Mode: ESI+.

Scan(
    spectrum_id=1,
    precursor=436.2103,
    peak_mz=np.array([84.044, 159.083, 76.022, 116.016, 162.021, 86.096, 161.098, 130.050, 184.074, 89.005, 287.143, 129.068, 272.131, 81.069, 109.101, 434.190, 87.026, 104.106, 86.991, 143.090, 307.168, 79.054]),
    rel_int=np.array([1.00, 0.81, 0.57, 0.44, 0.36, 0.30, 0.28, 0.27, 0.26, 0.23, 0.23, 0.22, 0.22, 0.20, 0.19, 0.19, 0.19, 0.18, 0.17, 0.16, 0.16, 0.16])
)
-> C18H34N3O7S+; most likely C18H33N3O7S as [M+H]+. No structure assigned. Retention 2.5 min.
Annotated peaks: 76.022: C2H6NS+; 79.054: C6H7+; 84.044: C4H6NO+; 86.096: C5H12N+; 86.991: C3H3OS+; 87.026: C4H7S+; 89.005: C3H5OS+; 109.101: C8H13+; 116.016: C4H6NOS+; 130.050: C5H8NO3+; 143.090: C8H15S+; 184.074: C4H14N3O3S+; 272.131: C13H22NO3S+; 287.143: C13H23N2O3S+; 307.168: C13H27N2O4S+
Possible structures for C18H33N3O7S [M+H]+ (probability): NC(CCC(=O)NC(CSCCCCCCCCO)C(=O)NCC(=O)O)C(=O)O (in silico), p=0.06; CCCCCC(CCO)SCC(NC(=O)CCC(N)C(=O)O)C(=O)NCC(=O)O (in silico), p=0.05; Glutamyl-S-(C8H17O)-cysteinylglycine, CCCCCCCC(O)SCC(NC(=O)CCC(N)C(=O)O)C(=O)NCC(=O)O, p=0.03; none of these, p=0.86

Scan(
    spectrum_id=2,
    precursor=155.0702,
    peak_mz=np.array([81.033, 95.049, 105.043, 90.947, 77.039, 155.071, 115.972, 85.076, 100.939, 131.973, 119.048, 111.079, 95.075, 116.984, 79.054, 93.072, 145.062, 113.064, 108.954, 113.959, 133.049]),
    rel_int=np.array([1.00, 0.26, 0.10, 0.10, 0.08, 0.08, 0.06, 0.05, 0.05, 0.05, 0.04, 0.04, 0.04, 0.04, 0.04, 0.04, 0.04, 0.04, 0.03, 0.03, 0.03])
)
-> Composition C8H11O3+; not identified further. A better scan would help confirm this. Retention 2.3 min.
Annotated peaks: 77.039: C6H5+ (loss of C2H6O3); 81.033: C5H5O+ (loss of C3H6O2); 95.049: C6H7O+ (loss of C2H4O2); 155.071: precursor
Possible structures for C8H10O3 [M+H]+ (probability): methyl 3-(furan-2-yl)propanoate, COC(=O)CCc1ccco1, p=0.15; none of these, p=0.85

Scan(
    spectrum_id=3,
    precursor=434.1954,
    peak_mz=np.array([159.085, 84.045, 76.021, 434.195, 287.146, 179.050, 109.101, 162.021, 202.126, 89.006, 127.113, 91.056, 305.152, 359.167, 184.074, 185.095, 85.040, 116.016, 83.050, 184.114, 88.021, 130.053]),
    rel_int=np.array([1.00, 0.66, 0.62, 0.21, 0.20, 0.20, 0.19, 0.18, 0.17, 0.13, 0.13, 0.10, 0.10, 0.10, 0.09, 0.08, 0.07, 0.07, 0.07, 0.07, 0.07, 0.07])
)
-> C18H32N3O7S+; most likely C18H31N3O7S as [M+H]+. No structure assigned. Class: Carboxylic acids and derivatives. Retention 2.5 min.
Annotated peaks: 76.021: C2H6NS+; 83.050: C5H7O+; 84.045: C4H6NO+; 85.040: C3H5N2O+; 88.021: C3H6NS+; 89.006: C3H5OS+; 109.101: C8H13+; 116.016: C4H6NOS+; 185.095: C13H13O+; 202.126: C10H20NOS+; 305.152: C13H25N2O4S+; 434.195: precursor
Possible structures for C18H31N3O7S [M+H]+ (probability): CCCCCC(=O)CCSCC(NC(=O)CCC(N)C(=O)O)C(=O)NCC(=O)O (in silico), p=0.21; none of these, p=0.79

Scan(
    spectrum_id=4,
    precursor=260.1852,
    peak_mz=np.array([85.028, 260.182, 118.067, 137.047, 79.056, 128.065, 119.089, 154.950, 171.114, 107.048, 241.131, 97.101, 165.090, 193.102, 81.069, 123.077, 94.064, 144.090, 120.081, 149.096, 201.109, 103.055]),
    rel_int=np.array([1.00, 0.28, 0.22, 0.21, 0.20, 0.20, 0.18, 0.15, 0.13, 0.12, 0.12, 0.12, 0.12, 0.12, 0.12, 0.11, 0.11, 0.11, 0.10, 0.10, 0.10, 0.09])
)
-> Ion formula probably C13H26NO4+. Retention 2.5 min.

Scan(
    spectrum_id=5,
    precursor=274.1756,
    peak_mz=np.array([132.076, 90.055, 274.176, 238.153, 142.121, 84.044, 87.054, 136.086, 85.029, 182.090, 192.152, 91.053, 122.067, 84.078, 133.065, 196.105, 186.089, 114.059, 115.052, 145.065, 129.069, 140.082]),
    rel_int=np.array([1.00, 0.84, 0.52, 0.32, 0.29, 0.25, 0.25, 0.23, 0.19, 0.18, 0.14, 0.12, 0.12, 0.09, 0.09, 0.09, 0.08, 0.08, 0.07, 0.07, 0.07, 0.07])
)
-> Ion formula probably C12H24N3O4+. Class: Carboxylic acids and derivatives. Retention 2.3 min.
Annotated peaks: 84.044: C4H6NO+; 85.029: C4H5O2+; 87.054: C3H7N2O+; 90.055: C3H8NO2+; 129.069: C10H9+; 132.076: C4H10N3O2+; 133.065: C9H9O+; 140.082: C6H10N3O+; 145.065: C10H9O+; 274.176: precursor

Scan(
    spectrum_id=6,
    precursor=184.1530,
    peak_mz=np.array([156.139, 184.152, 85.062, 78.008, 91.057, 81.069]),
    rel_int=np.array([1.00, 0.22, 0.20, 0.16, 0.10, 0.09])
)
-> Likely inorganic or metal-containing ion. A better scan would help confirm this. Retention 2.6 min.

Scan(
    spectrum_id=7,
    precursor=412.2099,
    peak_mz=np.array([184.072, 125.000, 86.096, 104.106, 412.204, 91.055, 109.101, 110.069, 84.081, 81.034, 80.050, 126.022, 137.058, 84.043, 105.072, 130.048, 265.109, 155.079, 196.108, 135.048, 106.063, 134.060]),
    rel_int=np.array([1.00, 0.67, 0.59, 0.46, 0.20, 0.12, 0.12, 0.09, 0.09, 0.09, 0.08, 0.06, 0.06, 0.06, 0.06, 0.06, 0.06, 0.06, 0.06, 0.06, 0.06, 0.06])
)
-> Tentatively the lipid LPC 9:1;O (C17H34NO8P, [M+H]+). Retention 2.4 min.
Annotated peaks: 80.050: C5H6N+; 81.034: C5H5O+; 84.081: C5H10N+; 86.096: C5H12N+; 91.055: C7H7+; 104.106: C5H14NO+; 109.101: C8H13+; 125.000: C2H6O4P+; 134.060: C8H8NO+; 184.072: C9H12O4+•; 265.109: C14H17O5+

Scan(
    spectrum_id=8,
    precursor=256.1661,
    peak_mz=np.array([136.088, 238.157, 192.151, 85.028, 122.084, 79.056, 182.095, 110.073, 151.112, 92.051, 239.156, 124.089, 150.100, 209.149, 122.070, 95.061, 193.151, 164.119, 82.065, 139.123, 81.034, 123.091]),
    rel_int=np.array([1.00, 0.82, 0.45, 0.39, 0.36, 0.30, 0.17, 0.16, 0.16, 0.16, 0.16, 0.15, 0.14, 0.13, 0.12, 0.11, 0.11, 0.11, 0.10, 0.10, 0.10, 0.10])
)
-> Ion formula probably C12H22N3O3+. This ion alone may not settle the call. Retention 2.4 min.
Annotated peaks: 81.034: C5H5O+; 82.065: C5H8N+; 85.028: C4H5O2+; 95.061: C5H7N2+; 122.084: C7H10N2+•; 123.091: C7H11N2+; 136.088: C9H12O+•; 139.123: C8H15N2+; 151.112: C10H15O+; 164.119: C11H16O+•; 182.095: C10H14O3+•

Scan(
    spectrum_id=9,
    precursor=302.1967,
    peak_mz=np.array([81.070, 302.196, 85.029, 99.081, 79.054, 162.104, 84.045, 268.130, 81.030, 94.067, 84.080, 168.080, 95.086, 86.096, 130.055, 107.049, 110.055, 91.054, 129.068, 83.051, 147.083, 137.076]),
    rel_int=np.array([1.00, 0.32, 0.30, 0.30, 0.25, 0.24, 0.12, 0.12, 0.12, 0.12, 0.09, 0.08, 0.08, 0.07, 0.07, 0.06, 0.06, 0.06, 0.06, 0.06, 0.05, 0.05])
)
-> Ion formula probably C15H28NO5+. Retention 2.4 min.
Annotated peaks: 79.054: C6H7+; 81.070: C6H9+; 84.080: C5H10N+; 85.029: C4H5O2+; 86.096: C5H12N+; 91.054: C7H7+; 95.086: C7H11+; 99.081: C6H11O+; 107.049: C7H7O+; 162.104: C11H14O+•; 302.196: precursor

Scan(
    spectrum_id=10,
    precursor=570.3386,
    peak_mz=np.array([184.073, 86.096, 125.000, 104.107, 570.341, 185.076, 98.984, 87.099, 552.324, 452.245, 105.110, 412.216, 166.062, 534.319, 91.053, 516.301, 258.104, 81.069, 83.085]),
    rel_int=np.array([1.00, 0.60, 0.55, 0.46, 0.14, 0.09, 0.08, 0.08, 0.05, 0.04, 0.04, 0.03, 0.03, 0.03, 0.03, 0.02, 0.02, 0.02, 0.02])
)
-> By mass alone: 104.107 C5H14NO+, 86.096 C5H12N+. Retention 2.5 min.

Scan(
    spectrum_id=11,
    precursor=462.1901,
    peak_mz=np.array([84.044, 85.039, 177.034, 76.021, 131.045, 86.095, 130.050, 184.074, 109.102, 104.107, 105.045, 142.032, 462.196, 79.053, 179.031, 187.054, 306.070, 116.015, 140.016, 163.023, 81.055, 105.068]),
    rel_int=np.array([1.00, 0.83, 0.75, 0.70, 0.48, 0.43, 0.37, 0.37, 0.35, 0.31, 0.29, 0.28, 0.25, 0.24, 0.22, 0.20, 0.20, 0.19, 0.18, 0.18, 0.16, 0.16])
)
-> By mass alone: 130.050 C5H8NO3+, 109.102 C8H13+, 104.107 C5H14NO+, 85.039 C3H5N2O+, 84.044 C4H6NO+. Tentative formulas, best first: C19H32N3O8S+ (84% of fragment height). Retention 2.5 min.

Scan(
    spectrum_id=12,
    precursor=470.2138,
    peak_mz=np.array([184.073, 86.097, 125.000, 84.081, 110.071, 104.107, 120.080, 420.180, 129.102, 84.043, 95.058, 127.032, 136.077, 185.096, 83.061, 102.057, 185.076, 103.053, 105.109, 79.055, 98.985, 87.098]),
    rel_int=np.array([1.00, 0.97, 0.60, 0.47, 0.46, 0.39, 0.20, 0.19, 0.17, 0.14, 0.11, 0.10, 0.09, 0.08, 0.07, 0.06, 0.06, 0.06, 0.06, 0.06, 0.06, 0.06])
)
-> Tentatively the lipid PC 11:1;O2 (C19H36NO10P, [M+H]+). Retention 2.3 min.
Annotated peaks: 79.055: C6H7+; 84.081: C5H10N+; 86.097: C5H12N+; 104.107: C5H14NO+; 120.080: C8H10N+; 125.000: C2H6O4P+; 136.077: C8H10NO+; 184.073: C5H15NO4P+; 185.096: C13H13O+; 420.180: C18H31NO8P+ (loss of CH6O2)

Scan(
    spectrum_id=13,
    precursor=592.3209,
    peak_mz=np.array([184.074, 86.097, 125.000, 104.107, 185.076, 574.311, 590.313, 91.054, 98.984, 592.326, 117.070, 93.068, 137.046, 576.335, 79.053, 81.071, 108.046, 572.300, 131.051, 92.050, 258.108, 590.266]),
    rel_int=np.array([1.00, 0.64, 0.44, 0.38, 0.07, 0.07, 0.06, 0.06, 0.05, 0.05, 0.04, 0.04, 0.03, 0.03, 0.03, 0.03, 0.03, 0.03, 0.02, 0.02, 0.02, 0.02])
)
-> [M+H]+ of C28H50NO10P; a weak lead is 2-(prostaglandin H2)-glycero-3-phosphocholine, CCCCCC(O)C=CC1C2CC(OO2)C1CC=CCCCC(=O)OC(CO)COP(=O)([O-])OCC[N+](C)(C)C or something close to it. Class: Fatty Acyls. Retention 2.6 min.
Annotated peaks: 86.097: C5H12N+; 91.054: C7H7+; 98.984: H4O4P+; 104.107: C5H14NO+; 117.070: C9H9+; 125.000: C2H6O4P+; 184.074: C5H15NO4P+; 574.311: C28H49NO9P+ (loss of H2O); 592.326: precursor
Possible structures for C28H50NO10P [M+H]+ (probability): 2-(prostaglandin H2)-glycero-3-phosphocholine, CCCCCC(O)C=CC1C2CC(OO2)C1CC=CCCCC(=O)OC(CO)COP(=O)([O-])OCC[N+](C)(C)C, p=0.16; 2-(prostaglandin E2)-glycero-3-phosphocholine, CCCCCC(O)C=CC1C(O)CC(=O)C1CC=CCCCC(=O)OC(CO)COP(=O)([O-])OCC[N+](C)(C)C, p=0.12; none of these, p=0.72

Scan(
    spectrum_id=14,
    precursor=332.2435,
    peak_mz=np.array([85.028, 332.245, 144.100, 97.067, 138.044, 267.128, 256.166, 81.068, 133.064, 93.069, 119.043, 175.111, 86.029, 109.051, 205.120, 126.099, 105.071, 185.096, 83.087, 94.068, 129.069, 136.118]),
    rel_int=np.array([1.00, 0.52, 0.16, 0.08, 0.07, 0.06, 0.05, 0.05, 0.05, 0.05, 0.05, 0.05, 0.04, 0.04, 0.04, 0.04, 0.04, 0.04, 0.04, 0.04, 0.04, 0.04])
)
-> Ion formula probably C17H34NO5+. Class: Fatty Acyls. Retention 2.6 min.
Annotated peaks: 85.028: C4H5O2+; 93.069: C7H9+; 133.064: C9H9O+; 332.245: precursor

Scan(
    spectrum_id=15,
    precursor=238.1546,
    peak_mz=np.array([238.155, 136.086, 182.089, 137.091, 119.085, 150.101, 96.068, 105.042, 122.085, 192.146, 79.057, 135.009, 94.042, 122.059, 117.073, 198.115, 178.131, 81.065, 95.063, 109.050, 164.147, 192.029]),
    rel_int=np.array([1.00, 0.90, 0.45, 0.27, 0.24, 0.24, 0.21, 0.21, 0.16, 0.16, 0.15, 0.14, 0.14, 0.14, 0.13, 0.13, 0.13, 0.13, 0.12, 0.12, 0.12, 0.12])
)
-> C12H20N3O2+; most likely C12H19N3O2 as [M+H]+. No structure assigned. Retention 2.5 min.

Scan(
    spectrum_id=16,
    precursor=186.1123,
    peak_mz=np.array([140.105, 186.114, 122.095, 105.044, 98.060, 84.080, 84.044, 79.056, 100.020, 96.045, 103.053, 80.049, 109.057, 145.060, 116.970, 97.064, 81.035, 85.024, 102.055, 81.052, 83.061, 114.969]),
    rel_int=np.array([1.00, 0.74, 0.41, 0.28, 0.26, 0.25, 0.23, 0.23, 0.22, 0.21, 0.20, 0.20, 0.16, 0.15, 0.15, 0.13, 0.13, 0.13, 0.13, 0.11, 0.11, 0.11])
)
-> Neutral losses: CH2O2 + H2O to 122.095. By mass alone: 102.055 C4H8NO2+, 96.045 C5H6NO+, 84.080 C5H10N+, 84.044 C4H6NO+, 80.049 C5H6N+. Retention 2.4 min.

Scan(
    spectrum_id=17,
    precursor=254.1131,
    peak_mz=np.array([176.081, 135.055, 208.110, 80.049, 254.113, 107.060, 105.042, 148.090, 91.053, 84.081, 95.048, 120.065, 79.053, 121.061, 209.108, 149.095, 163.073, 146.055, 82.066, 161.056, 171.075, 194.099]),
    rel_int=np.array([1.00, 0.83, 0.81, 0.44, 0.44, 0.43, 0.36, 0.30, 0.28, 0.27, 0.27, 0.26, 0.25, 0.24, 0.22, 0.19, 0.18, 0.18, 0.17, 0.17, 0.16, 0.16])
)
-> C11H16N3O4+; most likely C11H15N3O4 as [M+H]+. No structure assigned. Retention 2.3 min.
Annotated peaks: 79.053: C6H7+; 80.049: C5H6N+; 82.066: C5H8N+; 84.081: C5H10N+; 91.053: C7H7+; 95.048: C6H7O+; 107.060: C6H7N2+; 120.065: C4H10NO3+; 121.061: C3H9N2O3+; 135.055: C7H7N2O+; 149.095: C8H11N3+•; 161.056: C5H9N2O4+ (loss of C6H7N); 176.081: C9H10N3O+ (loss of C2H6O3); 254.113: precursor

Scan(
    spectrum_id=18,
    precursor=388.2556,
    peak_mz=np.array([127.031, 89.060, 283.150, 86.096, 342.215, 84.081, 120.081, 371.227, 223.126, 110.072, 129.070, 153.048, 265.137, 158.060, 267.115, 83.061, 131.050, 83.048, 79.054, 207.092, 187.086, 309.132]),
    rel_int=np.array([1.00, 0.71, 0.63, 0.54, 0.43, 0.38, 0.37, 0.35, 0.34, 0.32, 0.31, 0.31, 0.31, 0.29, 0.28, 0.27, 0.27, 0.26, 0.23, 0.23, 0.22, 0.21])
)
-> Neutral losses: C2H6O to 342.215. By mass alone: 129.070 C10H9+, 120.081 C8H10N+, 89.060 C4H9O2+, 86.096 C5H12N+, 84.081 C5H10N+, 83.061 C4H7N2+, 79.054 C6H7+. Retention 2.4 min.

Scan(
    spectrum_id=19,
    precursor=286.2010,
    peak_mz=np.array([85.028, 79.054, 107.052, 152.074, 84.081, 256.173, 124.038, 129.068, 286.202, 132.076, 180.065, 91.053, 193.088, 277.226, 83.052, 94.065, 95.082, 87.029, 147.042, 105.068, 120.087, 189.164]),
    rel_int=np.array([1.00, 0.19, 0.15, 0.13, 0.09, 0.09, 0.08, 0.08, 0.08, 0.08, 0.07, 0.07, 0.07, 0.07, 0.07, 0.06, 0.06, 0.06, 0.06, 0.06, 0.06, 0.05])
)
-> Ion formula probably C15H28NO4+. Retention 2.5 min.
Annotated peaks: 79.054: C6H7+; 84.081: C5H10N+; 85.028: C4H5O2+; 94.065: C6H8N+; 189.164: C14H21+ (loss of CH7NO4); 286.202: precursor

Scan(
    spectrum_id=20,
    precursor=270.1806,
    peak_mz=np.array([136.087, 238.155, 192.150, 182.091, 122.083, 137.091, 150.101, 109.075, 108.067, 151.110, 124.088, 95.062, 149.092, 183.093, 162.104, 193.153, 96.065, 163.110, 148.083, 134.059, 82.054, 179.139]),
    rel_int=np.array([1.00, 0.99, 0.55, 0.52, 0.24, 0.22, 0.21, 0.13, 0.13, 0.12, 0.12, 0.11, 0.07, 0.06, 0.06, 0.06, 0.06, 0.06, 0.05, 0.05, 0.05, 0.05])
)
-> C13H24N3O3+; most likely C13H23N3O3 as [M+H]+. No structure assigned. Retention 2.5 min.
Annotated peaks: 122.083: C7H10N2+•; 134.059: C8H8NO+; 136.087: C7H10N3+; 149.092: C5H13N2O3+; 151.110: C8H13N3+•; 179.139: C7H19N2O3+ (loss of C6H5N); 182.091: C8H12N3O2+ (loss of C5H12O); 192.150: C11H18N3+ (loss of C2H6O3); 238.155: C12H20N3O2+ (loss of CH4O)

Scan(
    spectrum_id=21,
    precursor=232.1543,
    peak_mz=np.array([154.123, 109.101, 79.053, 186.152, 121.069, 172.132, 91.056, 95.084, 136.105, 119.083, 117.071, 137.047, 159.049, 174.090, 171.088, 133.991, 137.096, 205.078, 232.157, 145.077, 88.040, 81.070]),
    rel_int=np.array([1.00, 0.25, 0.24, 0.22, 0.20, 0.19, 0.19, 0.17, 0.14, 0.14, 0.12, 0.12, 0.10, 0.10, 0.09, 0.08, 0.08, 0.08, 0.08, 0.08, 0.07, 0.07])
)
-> Composition C11H22NO4+; not identified further. Retention 2.4 min.

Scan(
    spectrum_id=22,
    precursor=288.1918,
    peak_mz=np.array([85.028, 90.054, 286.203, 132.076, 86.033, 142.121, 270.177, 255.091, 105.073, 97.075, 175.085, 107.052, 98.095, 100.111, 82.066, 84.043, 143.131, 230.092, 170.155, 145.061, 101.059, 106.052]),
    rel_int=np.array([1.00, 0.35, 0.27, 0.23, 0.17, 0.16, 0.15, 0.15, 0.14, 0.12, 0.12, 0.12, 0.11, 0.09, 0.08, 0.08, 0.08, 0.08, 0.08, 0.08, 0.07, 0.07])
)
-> Ion formula probably C13H26N3O4+. Retention 2.5 min.
Annotated peaks: 82.066: C5H8N+; 85.028: C4H5O2+; 90.054: C3H8NO2+; 132.076: C4H10N3O2+; 145.061: C5H9N2O3+

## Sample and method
Species: Mus musculus
Mass spectrometer: maXis
Run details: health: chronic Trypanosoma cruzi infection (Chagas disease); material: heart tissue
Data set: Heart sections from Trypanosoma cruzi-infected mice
